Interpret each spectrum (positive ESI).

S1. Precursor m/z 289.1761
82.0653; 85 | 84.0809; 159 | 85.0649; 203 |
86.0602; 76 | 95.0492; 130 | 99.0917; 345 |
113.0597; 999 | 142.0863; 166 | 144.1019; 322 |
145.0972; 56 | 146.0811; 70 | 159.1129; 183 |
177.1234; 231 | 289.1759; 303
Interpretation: C13H25N2O5+; most likely C13H24N2O5 as [M+H]+. No structure assigned. RT 53 s.
Fragment ions: m/z 82.0653 C5H8N+; m/z 84.0809 C5H10N+; m/z 85.0649 C5H9O+; m/z 86.0602 C4H8NO+; m/z 95.0492 C6H7O+; m/z 99.0917 C5H11N2+; m/z 113.0597 C6H9O2+; m/z 142.0863 C7H12NO2+; m/z 144.1019 C7H14NO2+; m/z 145.0972 C6H13N2O2+; m/z 146.0811 C6H12NO3+; m/z 159.1129 C7H15N2O2+; m/z 177.1234 C7H17N2O3+; m/z 289.1759 C13H25N2O5+ (precursor)
Chance of each structure for C13H24N2O5 [M+H]+: CNC(CCCN(O)C(=O)C=C(C)CCO)C(=O)OC (in silico) (0.22); other (0.78)

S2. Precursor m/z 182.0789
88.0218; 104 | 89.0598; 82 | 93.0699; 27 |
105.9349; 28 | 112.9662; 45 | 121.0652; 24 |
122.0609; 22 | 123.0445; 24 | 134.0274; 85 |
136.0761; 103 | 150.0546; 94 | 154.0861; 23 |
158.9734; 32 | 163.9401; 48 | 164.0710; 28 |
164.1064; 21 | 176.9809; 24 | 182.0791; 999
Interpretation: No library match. No formula scored well. Fragments with one fitting formula: 89.0598 C4H9O2+. RT 34 s.

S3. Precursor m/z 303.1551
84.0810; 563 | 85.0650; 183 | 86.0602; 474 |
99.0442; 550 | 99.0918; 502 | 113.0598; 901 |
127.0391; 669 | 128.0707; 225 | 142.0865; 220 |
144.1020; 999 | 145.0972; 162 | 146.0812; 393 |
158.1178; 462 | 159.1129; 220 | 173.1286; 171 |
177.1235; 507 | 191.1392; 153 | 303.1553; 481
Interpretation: Tentative composition C13H23N2O6+. The call may need more than this one scan. RT 33 s.
Fragment ions: m/z 84.0810 C5H10N+; m/z 85.0650 C5H9O+; m/z 86.0602 C4H8NO+; m/z 99.0442 C5H7O2+; m/z 99.0918 C5H11N2+; m/z 113.0598 C6H9O2+; m/z 127.0391 C6H7O3+; m/z 128.0707 C6H10NO2+; m/z 142.0865 C7H12NO2+; m/z 144.1020 C7H14NO2+; m/z 145.0972 C6H13N2O2+; m/z 146.0812 C6H12NO3+; m/z 158.1178 C8H16NO2+; m/z 159.1129 C7H15N2O2+; m/z 173.1286 C8H17N2O2+; m/z 177.1235 C7H17N2O3+; m/z 191.1392 C8H19N2O3+; m/z 303.1553 C13H23N2O6+ (precursor)

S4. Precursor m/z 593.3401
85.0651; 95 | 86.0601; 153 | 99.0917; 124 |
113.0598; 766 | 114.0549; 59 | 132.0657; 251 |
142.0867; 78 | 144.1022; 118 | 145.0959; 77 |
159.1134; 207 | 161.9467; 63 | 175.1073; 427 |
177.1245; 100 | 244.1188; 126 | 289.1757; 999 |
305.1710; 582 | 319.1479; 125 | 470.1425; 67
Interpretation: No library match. No formula scored well. Fragments with one fitting formula: 159.1134 C7H15N2O2+, 144.1022 C7H14NO2+, 142.0867 C7H12NO2+, 132.0657 C5H10NO3+, 114.0549 C5H8NO2+, 113.0598 C6H9O2+, 99.0917 C5H11N2+, 86.0601 C4H8NO+, 85.0651 C5H9O+. RT 47 s.

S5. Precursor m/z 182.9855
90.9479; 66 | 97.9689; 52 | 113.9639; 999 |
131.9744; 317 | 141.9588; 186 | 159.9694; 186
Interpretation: Likely inorganic or metal-containing ion. RT 4 s.

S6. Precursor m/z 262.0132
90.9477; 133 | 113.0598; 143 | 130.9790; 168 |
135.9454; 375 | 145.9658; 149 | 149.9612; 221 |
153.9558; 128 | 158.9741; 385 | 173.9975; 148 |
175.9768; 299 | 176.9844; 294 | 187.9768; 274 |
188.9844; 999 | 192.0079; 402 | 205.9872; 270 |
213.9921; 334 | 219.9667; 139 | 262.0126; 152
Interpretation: Likely inorganic or metal-containing ion. RT 41 s.

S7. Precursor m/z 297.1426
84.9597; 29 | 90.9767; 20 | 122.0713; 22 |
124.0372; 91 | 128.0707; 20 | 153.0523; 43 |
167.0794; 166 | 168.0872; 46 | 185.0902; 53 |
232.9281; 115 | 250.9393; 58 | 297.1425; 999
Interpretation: Tentative composition C12H22N2NaO5+. Class: Carboxylic acids and derivatives. RT 59 s.
Fragment ions: m/z 124.0372 C4H7NNaO2+; m/z 128.0707 C6H10NO2+; m/z 153.0523 C6H10NaO3+; m/z 167.0794 C6H12N2NaO2+; m/z 168.0872 C5H14NO5+; m/z 185.0902 C6H14N2NaO3+; m/z 297.1425 C12H22N2NaO5+ (precursor)

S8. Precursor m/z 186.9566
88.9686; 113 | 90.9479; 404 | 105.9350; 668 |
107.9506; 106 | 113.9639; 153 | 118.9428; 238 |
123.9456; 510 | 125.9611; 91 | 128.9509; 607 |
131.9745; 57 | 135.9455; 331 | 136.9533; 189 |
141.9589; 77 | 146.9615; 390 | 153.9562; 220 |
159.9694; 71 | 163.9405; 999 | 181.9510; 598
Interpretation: Likely inorganic or metal-containing ion. RT 6 s.

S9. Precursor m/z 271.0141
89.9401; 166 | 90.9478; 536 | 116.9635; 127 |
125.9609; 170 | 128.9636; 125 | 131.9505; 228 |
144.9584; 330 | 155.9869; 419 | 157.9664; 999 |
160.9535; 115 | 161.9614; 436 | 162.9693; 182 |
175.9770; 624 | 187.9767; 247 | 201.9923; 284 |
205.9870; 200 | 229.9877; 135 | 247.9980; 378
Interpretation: Likely inorganic or metal-containing ion. RT 35 s.

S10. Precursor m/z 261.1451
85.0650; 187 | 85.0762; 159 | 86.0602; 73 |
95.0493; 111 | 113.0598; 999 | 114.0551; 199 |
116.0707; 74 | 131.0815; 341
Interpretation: Likely CC(=CC(=O)N(O)CCCC(N)C(=O)O)CCO (C11H20N2O5, [M+H]+). Class: Carboxylic acids and derivatives. RT 32 s.
Fragment ions: m/z 85.0650 C5H9O+ (piece *C=C(C)CCO); m/z 85.0762 C4H9N2+; m/z 86.0602 C4H8NO+; m/z 95.0493 C6H7O+; m/z 113.0598 C6H9O2+ (piece *C(=O)C=C(C)CCO); m/z 114.0551 C5H8NO2+; m/z 116.0707 C5H10NO2+ (piece *CCCC(N)C(=O)O); m/z 131.0815 C5H11N2O2+
Chance of each structure for C11H20N2O5 [M+H]+: CC(=CC(=O)N(O)CCCC(N)C(=O)O)CCO (0.74); other (0.26)

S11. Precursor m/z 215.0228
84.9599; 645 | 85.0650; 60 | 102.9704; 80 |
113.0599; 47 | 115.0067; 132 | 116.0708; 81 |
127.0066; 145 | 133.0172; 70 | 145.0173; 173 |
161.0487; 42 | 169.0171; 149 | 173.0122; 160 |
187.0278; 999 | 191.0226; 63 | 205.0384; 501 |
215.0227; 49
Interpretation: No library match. No formula scored well. Neutral losses: CO to 187.0278, C2H2O to 173.0122, CH2O2 to 169.0171. RT 32 s.

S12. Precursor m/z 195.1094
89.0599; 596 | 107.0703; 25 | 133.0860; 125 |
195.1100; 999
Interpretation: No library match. Ranked ion formulas (unconfirmed): C5H15N4O4+ 0.11. Fragments with one fitting formula: 133.0860 C6H13O3+, 89.0599 C4H9O2+. RT 38 s.

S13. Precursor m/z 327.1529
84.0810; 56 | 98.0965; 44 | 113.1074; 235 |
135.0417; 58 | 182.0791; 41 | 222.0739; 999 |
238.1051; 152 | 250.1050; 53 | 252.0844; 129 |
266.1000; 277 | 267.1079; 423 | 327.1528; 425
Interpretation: Tentative composition C13H24N2NaO6+. RT 41 s.
Fragment ions: m/z 84.0810 C5H10N+; m/z 98.0965 C6H12N+; m/z 113.1074 C6H13N2+; m/z 135.0417 C6H8NaO2+; m/z 182.0791 C7H13NNaO3+; m/z 222.0739 C9H13NNaO4+; m/z 238.1051 C10H17NNaO4+; m/z 250.1050 C11H17NNaO4+; m/z 252.0844 C10H15NNaO5+; m/z 266.1000 C11H17NNaO5+; m/z 327.1528 C13H24N2NaO6+ (precursor)
Chance of each structure for C13H24N2O6 [M+Na]+: CC(=CC(=O)N(O)CCCC(C(=O)O)[N+](C)(C)[O-])CCO (in silico) (0.15); other (0.85)

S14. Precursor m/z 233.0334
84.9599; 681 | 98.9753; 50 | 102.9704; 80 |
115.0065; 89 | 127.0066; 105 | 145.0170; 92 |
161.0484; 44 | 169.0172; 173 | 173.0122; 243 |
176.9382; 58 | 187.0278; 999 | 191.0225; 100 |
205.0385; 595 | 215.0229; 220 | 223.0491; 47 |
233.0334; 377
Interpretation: Probably not a sample metabolite as such: calcium adduct ion, CaC8H12NO3Na+. RT 34 s.

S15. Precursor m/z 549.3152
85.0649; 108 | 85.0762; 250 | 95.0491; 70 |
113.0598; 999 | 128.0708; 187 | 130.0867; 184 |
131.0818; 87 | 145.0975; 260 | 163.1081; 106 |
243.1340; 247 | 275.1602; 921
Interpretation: The ion at 275.1602 would be the monomer if this is a proton-bound dimer. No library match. No formula scored well. Fragments with one fitting formula: 163.1081 C6H15N2O3+, 145.0975 C6H13N2O2+, 131.0818 C5H11N2O2+, 130.0867 C6H12NO2+, 128.0708 C6H10NO2+, 113.0598 C6H9O2+, 95.0491 C6H7O+, 85.0762 C4H9N2+, 85.0649 C5H9O+. RT 36 s.

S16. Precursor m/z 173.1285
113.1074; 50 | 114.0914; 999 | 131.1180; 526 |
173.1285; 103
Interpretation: Likely N-(4-acetamidobutyl)acetamide, CC(=O)NCCCCNC(C)=O (C8H16N2O2, [M+H]+). RT 37 s.
Fragment ions: m/z 113.1074 C6H13N2+; m/z 114.0914 C6H12NO+ (piece *CCCCNC(C)=O); m/z 131.1180 C6H15N2O+; m/z 173.1285 C8H17N2O2+ (precursor)
Chance of each structure for C8H16N2O2 [M+H]+: N-(4-acetamidobutyl)acetamide, CC(=O)NCCCCNC(C)=O (0.77); other (0.23)

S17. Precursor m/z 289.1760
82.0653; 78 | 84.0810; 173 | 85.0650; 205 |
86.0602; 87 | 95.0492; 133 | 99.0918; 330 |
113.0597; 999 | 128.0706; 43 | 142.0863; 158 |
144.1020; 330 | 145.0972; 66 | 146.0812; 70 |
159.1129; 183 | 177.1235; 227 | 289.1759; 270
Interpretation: C13H25N2O5+; most likely C13H24N2O5 as [M+H]+. No structure assigned. RT 31 s.
Fragment ions: m/z 82.0653 C5H8N+; m/z 84.0810 C5H10N+; m/z 85.0650 C5H9O+; m/z 86.0602 C4H8NO+; m/z 95.0492 C6H7O+; m/z 99.0918 C5H11N2+; m/z 113.0597 C6H9O2+; m/z 128.0706 C6H10NO2+; m/z 142.0863 C7H12NO2+; m/z 144.1020 C7H14NO2+; m/z 145.0972 C6H13N2O2+; m/z 146.0812 C6H12NO3+; m/z 159.1129 C7H15N2O2+; m/z 177.1235 C7H17N2O3+; m/z 289.1759 C13H25N2O5+ (precursor)
Chance of each structure for C13H24N2O5 [M+H]+: CNC(CCCN(O)C(=O)C=C(C)CCO)C(=O)OC (in silico) (0.22); other (0.78)

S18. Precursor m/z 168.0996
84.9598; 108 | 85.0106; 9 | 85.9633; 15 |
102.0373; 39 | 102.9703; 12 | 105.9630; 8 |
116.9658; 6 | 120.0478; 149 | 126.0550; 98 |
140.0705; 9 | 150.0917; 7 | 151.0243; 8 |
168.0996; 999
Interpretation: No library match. No formula scored well. RT 40 s.

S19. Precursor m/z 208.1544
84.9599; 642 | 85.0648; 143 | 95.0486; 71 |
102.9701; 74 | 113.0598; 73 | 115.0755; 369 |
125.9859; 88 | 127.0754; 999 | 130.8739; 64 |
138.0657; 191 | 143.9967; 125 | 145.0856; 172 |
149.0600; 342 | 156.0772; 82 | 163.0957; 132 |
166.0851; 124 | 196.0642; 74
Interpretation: Tentative composition C9H22NO4+. RT 45 s.
Fragment ions: m/z 85.0648 C5H9O+; m/z 95.0486 C6H7O+; m/z 113.0598 C6H9O2+; m/z 115.0755 C6H11O2+; m/z 127.0754 C7H11O2+; m/z 145.0856 C7H13O3+; m/z 163.0957 C7H15O4+

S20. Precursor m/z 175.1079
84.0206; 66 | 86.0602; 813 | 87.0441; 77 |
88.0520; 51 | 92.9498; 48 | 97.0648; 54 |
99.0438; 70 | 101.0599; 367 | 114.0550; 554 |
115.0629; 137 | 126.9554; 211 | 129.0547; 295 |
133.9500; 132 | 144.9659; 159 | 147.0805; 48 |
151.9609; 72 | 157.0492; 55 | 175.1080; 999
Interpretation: Tentative composition C7H15N2O3+. RT 53 s.
Fragment ions: m/z 86.0602 C4H8NO+; m/z 87.0441 C4H7O2+; m/z 97.0648 C6H9O+; m/z 99.0438 C5H7O2+; m/z 101.0599 C5H9O2+; m/z 114.0550 C5H8NO2+; m/z 129.0547 C6H9O3+; m/z 175.1080 C7H15N2O3+ (precursor)

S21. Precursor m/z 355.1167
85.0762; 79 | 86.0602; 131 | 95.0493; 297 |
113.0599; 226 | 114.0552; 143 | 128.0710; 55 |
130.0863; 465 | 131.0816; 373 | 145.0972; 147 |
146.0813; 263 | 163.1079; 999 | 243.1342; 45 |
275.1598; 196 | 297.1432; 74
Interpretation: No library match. Ranked ion formulas (unconfirmed): C12H23N2O8S+ 0.08. Neutral losses: SO3 to 275.1598. Fragments with one fitting formula: 163.1079 C6H15N2O3+, 146.0813 C6H12NO3+, 145.0972 C6H13N2O2+, 131.0816 C5H11N2O2+, 130.0863 C6H12NO2+, 128.0710 C6H10NO2+, 114.0552 C5H8NO2+, 113.0599 C6H9O2+, 95.0493 C6H7O+, 86.0602 C4H8NO+, 85.0762 C4H9N2+. RT 38 s.

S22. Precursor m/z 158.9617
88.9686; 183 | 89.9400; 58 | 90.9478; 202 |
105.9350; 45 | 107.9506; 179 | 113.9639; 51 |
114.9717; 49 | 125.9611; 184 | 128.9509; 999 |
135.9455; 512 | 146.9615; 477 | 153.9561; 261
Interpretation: Likely inorganic or metal-containing ion. RT 4 s.

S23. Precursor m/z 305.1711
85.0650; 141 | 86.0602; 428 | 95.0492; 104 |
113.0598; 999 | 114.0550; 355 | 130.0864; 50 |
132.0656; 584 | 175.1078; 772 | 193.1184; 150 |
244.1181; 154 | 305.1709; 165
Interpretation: Tentative composition C13H25N2O6+. RT 60 s.
Fragment ions: m/z 85.0650 C5H9O+; m/z 86.0602 C4H8NO+; m/z 95.0492 C6H7O+; m/z 113.0598 C6H9O2+; m/z 114.0550 C5H8NO2+; m/z 130.0864 C6H12NO2+; m/z 132.0656 C5H10NO3+; m/z 175.1078 C7H15N2O3+; m/z 193.1184 C7H17N2O4+; m/z 244.1181 C11H18NO5+; m/z 305.1709 C13H25N2O6+ (precursor)
Chance of each structure for C13H24N2O6 [M+H]+: CC(=CC(=O)N(O)CCCC(C(=O)O)[N+](C)(C)[O-])CCO (in silico) (0.19); other (0.81)

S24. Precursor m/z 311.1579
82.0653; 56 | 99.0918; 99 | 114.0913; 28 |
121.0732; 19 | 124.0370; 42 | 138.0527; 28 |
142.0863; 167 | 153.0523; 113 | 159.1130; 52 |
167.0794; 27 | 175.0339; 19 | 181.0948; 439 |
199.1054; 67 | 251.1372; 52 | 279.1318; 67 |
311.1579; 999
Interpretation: C13H24N2NaO5+; most likely C13H24N2O5 as [M+Na]+. No structure assigned. Another ion of the same compound would help confirm this. RT 44 s.
Fragment ions: m/z 82.0653 C5H8N+; m/z 99.0918 C5H11N2+; m/z 114.0913 C6H12NO+; m/z 121.0732 C5H10N2Na+; m/z 124.0370 C4H7NNaO2+; m/z 138.0527 C5H9NNaO2+; m/z 142.0863 C7H12NO2+; m/z 153.0523 C6H10NaO3+; m/z 159.1130 C7H15N2O2+; m/z 167.0794 C6H12N2NaO2+; m/z 181.0948 C7H14N2NaO2+; m/z 199.1054 C7H16N2NaO3+; m/z 251.1372 C11H20N2NaO3+; m/z 279.1318 C12H20N2NaO4+; m/z 311.1579 C13H24N2NaO5+ (precursor)

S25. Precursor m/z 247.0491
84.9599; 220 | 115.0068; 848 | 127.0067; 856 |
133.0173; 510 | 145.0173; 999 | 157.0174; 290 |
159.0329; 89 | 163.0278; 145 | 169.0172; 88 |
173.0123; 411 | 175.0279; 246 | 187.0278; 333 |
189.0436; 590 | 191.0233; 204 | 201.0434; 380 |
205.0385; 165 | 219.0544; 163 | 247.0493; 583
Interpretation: Probably not a sample metabolite as such: calcium adduct ion, CaC8H15O6+. RT 44 s.

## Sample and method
Organism: Eutypa lata
Acquired on: Q Exactive
Preparation in this study: Fungal culture extracts analysed by LC-MS on a Q Exactive.
Extract: culture extract
Dataset: Fungal siderophores with iron-addition
